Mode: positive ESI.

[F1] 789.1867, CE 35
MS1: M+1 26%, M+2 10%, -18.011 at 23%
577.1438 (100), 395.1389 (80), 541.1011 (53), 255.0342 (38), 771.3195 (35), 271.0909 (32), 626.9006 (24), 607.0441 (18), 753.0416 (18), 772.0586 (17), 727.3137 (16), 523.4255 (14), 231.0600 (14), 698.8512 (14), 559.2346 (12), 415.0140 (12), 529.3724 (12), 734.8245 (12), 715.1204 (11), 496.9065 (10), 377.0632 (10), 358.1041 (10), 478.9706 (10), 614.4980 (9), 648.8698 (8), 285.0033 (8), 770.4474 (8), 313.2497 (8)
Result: Main product ions: 415.0140 C15H11O14+, 255.0342 C7H11O10+. Tentative composition C36H37O20+. tR 3650 s.

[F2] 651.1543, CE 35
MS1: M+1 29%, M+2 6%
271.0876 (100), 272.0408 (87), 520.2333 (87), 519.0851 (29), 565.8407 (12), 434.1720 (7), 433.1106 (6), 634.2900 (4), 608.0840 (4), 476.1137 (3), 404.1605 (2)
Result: Ion formula C29H31O17+; adduct and structure open. A better scan would help confirm this. Much of the strong signal is not assigned to this ion. tR 3712 s.

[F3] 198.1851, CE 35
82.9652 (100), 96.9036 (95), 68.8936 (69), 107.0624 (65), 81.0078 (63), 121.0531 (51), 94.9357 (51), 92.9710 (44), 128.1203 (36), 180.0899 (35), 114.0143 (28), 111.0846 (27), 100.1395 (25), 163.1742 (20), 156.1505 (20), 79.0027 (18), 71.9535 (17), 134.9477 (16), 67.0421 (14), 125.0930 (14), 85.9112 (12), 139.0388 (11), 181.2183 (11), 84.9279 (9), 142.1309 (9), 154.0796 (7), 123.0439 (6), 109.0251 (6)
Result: Tentative composition C12H24NO+. Much of the strong signal is not assigned to this ion. The spectrum may be mixed. tR 3707 s.

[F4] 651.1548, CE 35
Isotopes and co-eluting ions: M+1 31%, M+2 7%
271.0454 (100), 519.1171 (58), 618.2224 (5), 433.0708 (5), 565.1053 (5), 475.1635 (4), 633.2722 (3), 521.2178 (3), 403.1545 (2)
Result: Ion formula C29H31O17+; adduct and structure open. A better scan would help confirm this. Estimated probability 0.98. tR 3572 s.

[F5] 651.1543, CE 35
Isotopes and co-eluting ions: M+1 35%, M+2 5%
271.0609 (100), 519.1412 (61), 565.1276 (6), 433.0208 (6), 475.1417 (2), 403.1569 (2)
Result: Ion formula C29H31O17+; adduct and structure open. A better scan would help confirm this. Estimated probability 0.98. tR 3721 s.

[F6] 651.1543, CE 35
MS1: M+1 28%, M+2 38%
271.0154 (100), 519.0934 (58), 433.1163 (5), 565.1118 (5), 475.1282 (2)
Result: Candidate ion formulas, none certain: C23H32N4O16P+, score 0.13. tR 3671 s.

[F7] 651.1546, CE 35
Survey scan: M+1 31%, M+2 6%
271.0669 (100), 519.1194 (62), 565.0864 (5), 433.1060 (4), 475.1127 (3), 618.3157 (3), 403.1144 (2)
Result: Candidate ion formulas, none certain: C23H32N4O16P+, score 0.09. tR 3651 s.

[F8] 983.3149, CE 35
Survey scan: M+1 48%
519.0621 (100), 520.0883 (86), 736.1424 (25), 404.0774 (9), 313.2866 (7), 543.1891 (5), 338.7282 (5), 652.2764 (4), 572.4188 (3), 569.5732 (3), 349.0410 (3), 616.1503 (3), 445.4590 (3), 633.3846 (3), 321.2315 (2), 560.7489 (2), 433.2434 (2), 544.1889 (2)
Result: Tentative composition C46H56NaO22+. tR 3602 s.

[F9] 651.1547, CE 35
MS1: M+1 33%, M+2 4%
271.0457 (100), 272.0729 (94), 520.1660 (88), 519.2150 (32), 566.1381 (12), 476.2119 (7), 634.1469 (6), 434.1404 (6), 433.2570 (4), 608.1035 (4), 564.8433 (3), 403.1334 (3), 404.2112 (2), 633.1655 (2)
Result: Ion formula C29H31O17+; adduct and structure open. A better scan would help confirm this. Estimated probability 0.98. tR 3710 s.

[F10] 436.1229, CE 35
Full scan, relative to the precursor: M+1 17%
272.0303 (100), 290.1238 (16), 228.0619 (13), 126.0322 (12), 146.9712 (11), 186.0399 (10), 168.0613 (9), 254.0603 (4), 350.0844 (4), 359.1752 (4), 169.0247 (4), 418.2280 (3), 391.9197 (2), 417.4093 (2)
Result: No annotation. tR 3580 s.

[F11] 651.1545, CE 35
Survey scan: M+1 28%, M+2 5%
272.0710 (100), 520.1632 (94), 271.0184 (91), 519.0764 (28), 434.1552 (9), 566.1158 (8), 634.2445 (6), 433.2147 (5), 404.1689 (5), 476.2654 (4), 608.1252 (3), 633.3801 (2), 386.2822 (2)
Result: Ion formula C29H31O17+; adduct and structure open. A better scan would help confirm this. Much of the strong signal is not assigned to this ion. tR 3715 s.

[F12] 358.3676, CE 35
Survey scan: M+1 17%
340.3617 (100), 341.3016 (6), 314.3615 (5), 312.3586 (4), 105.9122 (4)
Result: Tentative composition C22H48NO2+. tR 3686 s.

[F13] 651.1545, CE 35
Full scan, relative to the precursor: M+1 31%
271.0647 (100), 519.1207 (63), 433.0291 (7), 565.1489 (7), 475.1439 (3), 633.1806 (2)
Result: Candidate ion formulas, none certain: C40H25F2N2O3S+, score 0.27; C23H32N4O16P+, score 0.10. tR 3696 s.

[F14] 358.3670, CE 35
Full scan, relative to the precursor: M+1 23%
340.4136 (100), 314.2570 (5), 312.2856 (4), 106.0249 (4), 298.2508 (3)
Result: Ion formula C22H48NO2+; adduct and structure open. A better scan would help confirm this. Much of the strong signal is not assigned to this ion. tR 3713 s.

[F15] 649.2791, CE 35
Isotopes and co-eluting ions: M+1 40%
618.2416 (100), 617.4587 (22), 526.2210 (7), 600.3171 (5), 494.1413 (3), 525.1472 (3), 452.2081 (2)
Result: Candidate ion formulas, none certain: C36H40F3N4O2S+, score 0.15. tR 3629 s.

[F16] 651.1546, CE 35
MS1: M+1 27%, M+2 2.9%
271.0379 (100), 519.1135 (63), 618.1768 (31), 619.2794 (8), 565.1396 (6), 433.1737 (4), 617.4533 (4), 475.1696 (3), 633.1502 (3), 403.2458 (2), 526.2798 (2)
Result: Neutral losses: C5H8O4 to 519.1135. Candidate ion formulas, none certain: C37H26F3N2O4S+, score 0.28; C40H25F2N2O3S+, score 0.27. tR 3622 s.

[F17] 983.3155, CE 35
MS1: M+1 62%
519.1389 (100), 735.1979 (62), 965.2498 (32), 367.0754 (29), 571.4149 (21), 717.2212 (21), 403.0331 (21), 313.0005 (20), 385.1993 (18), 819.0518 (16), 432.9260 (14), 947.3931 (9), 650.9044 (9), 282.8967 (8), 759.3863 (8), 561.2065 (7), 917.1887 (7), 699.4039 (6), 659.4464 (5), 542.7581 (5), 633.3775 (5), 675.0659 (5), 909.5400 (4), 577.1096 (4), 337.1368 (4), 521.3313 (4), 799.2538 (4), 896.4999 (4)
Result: Main product ions: 403.0331 C9H16NaO16+, 313.0005 C6H10NaO13+. Tentative composition C46H56NaO22+. Estimated probability 0.59. tR 3575 s.

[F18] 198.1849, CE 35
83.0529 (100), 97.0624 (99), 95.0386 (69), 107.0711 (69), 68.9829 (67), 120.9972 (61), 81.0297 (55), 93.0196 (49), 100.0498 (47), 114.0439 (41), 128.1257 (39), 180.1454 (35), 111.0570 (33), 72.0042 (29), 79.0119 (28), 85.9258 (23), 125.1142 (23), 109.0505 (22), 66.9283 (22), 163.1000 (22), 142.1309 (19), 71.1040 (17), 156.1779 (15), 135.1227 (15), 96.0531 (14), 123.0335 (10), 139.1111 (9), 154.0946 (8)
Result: Tentative composition C12H24NO+. Much of the strong signal is not assigned to this ion. The spectrum may be mixed. tR 3723 s.

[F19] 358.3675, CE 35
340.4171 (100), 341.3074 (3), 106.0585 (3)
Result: Tentative composition C22H48NO2+. Much of the strong signal is not assigned to this ion. tR 3671 s.

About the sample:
Listed for the study as a whole: Petroselinum crispum, blank sample
Mass spectrometer: LTQ-FT (Thermo Fisher Scientific)
Run details: cultivar: Paramount; tissue: shoot; treatment: greenhouse grown, 15N labeled
Project: LC-MS analysis of parsley
